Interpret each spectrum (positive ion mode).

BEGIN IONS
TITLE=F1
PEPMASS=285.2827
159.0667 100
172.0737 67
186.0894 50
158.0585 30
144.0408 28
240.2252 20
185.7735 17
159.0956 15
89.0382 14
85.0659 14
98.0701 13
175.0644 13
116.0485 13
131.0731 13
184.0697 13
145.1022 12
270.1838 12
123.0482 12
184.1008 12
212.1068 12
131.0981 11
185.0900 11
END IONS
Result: Precursor loses C2H7N to 240.2252. Low-mass fragments fit 85.0659 C5H9O+. It comes off at 382 s.

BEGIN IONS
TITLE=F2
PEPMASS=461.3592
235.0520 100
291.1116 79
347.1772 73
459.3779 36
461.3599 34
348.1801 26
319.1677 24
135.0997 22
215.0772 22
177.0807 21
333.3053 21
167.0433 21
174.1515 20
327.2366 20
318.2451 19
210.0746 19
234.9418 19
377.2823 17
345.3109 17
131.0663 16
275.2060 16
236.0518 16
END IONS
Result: Not annotated. It comes off at 605 s.

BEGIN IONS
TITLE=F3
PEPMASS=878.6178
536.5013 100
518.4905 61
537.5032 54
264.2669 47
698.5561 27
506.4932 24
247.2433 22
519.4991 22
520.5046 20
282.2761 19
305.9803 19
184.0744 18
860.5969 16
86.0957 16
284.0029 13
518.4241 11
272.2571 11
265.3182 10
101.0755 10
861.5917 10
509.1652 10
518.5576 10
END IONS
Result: Precursor loses C6H12O6 to 698.5561. Low-mass fragments fit 86.0957 C5H12N+. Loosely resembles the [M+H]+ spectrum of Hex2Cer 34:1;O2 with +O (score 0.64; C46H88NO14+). It comes off at 617 s.

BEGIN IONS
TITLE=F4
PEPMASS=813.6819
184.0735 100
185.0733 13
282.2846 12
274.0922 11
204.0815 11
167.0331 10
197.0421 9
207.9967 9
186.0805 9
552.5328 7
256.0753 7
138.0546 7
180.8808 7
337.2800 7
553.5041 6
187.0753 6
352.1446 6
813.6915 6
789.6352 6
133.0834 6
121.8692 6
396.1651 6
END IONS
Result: Likely formula C47H93N2O6P ([M+H]+, ion C47H94N2O6P+). Likely class: Sphingolipids. (p = 0.74). It comes off at 798 s.
Peak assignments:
  138.0546 = C7H8NO2+
  184.0735 = C5H15NO4P+
  187.0753 = C12H11O2+
  204.0815 = C15H10N+
  552.5328 = C35H70NO3+
  813.6915 = C47H94N2O6P+ precursor

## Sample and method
Species: Pseudomonas aeruginosa
MS platform: maXis
Sample metadata: treatment: no bicarbonate (control); strain: PACF09
Project: Bicarbonate and Pseudomonas 3D
